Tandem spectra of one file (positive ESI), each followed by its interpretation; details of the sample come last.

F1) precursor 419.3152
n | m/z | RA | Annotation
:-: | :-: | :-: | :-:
1 | 374.165 | 4.3 | 
2 | 352.191 | 5.2 | 
3 | 282.053 | 4.2 | 
4 | 280.823 | 6.6 | 
5 | 149.022 | 72.9 | C8H5O3+
6 | 111.117 | 6.6 | C8H15+
7 | 85.100 | 14.1 | C6H13+
8 | 73.046 | 6.2 | 
9 | 71.086 | 100.0 | C5H11+
10 | 57.070 | 30.8 | C4H9+
11 | 43.054 | 36.4 | C3H7+
-> [M+H]+ of C26H42O4; a weak lead is Diisononyl phthalate, CC(C)CCCCCCOC(=O)c1ccccc1C(=O)OCCCCCCC(C)C or something close to it. Confidence 0.69.
Structure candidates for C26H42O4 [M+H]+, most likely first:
69% Diisononyl phthalate, CC(C)CCCCCCOC(=O)c1ccccc1C(=O)OCCCCCCC(C)C
8% Bis(3,5,5-trimethylhexyl) phthalate, CC(CCOC(=O)c1ccccc1C(=O)OCCC(C)CC(C)(C)C)CC(C)(C)C
23% other

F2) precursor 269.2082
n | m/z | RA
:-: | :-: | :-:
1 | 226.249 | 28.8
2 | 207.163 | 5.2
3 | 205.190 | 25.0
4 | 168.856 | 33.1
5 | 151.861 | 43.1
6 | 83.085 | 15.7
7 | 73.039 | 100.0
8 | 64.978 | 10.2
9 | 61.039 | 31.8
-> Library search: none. No confident formula.

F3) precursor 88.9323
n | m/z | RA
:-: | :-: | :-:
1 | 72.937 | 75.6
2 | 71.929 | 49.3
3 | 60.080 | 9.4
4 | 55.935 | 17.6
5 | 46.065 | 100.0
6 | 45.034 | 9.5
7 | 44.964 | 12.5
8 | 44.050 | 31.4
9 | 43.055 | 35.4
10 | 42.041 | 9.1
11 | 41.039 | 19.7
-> Probably not a sample metabolite as such: iron adduct ion, FeHO2+. Confidence 0.97.

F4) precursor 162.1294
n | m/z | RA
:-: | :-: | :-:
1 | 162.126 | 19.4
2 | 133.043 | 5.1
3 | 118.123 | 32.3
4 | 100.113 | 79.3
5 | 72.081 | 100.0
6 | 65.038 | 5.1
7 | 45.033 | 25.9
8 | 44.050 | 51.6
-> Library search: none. No confident formula. Low-mass fragments fit 44.050 C2H6N+.

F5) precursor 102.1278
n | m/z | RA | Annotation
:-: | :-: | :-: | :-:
1 | 102.127 | 67.4 | C6H16N+ precursor
2 | 74.096 | 70.3 | C4H12N+
3 | 72.081 | 23.1 | C4H10N+
4 | 58.065 | 100.0 | C3H8N+
5 | 57.070 | 19.0 | C4H9+
6 | 46.065 | 52.8 | C2H8N+
7 | 46.029 | 4.3 | 
8 | 44.049 | 15.2 | C2H6N+
9 | 41.039 | 7.5 | C3H5+
-> Likely Triethylamine, CCN(CC)CC (C6H15N, [M+H]+). Confidence 0.80.
Structure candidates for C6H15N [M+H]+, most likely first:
80% Triethylamine, CCN(CC)CC
20% other

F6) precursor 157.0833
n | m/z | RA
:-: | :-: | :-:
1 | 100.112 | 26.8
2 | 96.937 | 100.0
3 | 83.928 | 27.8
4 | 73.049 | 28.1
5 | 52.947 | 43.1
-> Likely inorganic or metal-containing ion. Confidence 0.80.

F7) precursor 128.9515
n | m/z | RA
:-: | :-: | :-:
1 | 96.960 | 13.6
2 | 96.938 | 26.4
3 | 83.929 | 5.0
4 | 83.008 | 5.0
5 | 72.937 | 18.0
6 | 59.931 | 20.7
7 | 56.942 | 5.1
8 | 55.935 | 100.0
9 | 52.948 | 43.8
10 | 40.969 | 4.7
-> Likely inorganic or metal-containing ion. Confidence 0.80.

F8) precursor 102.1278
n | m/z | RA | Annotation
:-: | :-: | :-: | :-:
1 | 102.128 | 60.1 | C6H16N+ precursor
2 | 74.097 | 71.1 | C4H12N+
3 | 74.061 | 5.9 | 
4 | 72.081 | 6.9 | C4H10N+
5 | 58.065 | 100.0 | C3H8N+
6 | 57.069 | 11.5 | C4H9+
7 | 46.066 | 62.1 | C2H8N+
8 | 46.029 | 4.4 | 
9 | 44.050 | 19.7 | C2H6N+
10 | 41.039 | 5.3 | C3H5+
-> Likely Triethylamine, CCN(CC)CC (C6H15N, [M+H]+). Confidence 0.80.
Structure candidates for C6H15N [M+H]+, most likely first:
80% Triethylamine, CCN(CC)CC
20% other

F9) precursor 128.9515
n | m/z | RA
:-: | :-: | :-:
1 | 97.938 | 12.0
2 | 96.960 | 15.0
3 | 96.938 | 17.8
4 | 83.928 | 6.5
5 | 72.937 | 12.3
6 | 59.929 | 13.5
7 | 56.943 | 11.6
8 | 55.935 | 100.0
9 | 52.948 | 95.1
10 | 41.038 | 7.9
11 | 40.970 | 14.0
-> Likely inorganic or metal-containing ion. Confidence 0.80.

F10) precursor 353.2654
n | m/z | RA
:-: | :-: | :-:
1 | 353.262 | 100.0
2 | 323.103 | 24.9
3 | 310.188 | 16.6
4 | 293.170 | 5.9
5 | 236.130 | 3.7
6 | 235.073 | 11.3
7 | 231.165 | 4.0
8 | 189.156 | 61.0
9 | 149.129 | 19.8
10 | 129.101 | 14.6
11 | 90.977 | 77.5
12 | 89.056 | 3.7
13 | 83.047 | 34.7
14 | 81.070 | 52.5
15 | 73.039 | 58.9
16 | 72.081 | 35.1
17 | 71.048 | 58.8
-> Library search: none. No confident formula. Low-mass fragments fit 81.070 C6H9+, 73.039 C2H5N2O+, 72.081 C4H10N+.

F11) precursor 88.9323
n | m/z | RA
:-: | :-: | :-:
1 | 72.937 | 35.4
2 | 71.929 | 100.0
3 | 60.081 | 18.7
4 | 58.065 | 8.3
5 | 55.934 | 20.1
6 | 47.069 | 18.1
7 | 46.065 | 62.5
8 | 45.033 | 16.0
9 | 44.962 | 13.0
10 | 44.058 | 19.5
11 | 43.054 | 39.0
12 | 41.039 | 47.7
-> Probably not a sample metabolite as such: iron adduct ion, FeHO2+. Confidence 0.97.

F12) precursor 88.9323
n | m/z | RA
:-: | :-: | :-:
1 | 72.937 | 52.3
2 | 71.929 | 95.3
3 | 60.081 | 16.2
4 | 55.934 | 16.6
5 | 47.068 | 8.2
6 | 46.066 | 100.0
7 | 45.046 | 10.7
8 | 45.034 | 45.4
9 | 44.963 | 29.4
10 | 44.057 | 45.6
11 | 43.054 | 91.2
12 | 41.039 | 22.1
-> Probably not a sample metabolite as such: iron adduct ion, FeHO2+. Confidence 0.97.

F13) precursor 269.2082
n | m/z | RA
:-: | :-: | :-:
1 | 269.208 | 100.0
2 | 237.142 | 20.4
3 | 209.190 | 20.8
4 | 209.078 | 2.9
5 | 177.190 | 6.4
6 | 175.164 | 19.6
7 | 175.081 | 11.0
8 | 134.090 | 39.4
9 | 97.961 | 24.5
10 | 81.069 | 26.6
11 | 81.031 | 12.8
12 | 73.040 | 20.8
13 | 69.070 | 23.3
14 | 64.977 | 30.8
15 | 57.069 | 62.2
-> Tentative composition C14H30NaO3+.

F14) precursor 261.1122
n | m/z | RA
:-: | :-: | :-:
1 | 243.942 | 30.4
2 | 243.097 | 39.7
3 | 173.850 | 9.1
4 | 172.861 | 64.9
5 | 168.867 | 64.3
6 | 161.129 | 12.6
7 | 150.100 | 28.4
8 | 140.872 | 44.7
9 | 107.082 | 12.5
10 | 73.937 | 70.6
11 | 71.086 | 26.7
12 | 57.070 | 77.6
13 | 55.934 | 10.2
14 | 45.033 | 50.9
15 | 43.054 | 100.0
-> Tentative composition C15H17O4+.

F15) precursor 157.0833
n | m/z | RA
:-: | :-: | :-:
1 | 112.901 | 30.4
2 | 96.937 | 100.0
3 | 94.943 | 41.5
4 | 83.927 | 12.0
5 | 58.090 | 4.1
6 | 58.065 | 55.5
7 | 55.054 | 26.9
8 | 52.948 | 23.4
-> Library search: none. No confident formula.

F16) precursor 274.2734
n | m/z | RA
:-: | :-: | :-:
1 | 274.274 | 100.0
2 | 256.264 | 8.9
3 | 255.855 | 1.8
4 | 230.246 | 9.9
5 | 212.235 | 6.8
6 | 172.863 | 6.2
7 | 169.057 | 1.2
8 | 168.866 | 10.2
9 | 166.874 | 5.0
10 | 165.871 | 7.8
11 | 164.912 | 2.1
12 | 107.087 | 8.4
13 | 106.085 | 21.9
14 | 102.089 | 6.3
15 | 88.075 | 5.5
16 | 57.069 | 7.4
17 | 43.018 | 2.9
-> Likely Lauryldiethanolamine, CCCCCCCCCCCCN(CCO)CCO or a close isomer (C16H35NO2, [M+H]+).

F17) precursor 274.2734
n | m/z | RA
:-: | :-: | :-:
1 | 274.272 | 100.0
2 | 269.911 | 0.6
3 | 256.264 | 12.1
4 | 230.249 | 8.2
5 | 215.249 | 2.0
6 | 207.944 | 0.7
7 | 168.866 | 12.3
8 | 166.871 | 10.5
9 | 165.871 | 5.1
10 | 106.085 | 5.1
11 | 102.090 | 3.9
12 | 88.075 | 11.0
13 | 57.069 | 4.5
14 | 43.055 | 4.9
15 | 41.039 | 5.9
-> The ion is C16H36NO2+.

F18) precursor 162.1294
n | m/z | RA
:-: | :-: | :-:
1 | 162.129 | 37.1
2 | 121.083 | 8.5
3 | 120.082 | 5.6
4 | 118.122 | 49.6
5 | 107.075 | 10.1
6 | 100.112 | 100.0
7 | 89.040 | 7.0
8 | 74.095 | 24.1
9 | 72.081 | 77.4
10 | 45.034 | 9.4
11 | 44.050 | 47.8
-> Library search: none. No confident formula. Low-mass fragments fit 100.112 C6H14N+, 44.050 C2H6N+.

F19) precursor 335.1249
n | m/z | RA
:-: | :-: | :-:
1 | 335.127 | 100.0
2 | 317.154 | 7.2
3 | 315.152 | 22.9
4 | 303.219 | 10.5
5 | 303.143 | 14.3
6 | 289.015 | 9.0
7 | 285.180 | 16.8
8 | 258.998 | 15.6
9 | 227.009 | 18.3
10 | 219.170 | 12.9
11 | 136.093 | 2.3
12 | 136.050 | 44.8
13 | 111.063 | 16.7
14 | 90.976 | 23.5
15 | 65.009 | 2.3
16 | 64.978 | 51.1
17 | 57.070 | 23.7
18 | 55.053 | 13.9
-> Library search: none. No confident formula. Low-mass fragments fit 57.070 C4H9+, 55.053 C4H7+.

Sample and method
Species: Homo sapiens
Mass spectrometer: 6545 Q-TOF LC/MS
Study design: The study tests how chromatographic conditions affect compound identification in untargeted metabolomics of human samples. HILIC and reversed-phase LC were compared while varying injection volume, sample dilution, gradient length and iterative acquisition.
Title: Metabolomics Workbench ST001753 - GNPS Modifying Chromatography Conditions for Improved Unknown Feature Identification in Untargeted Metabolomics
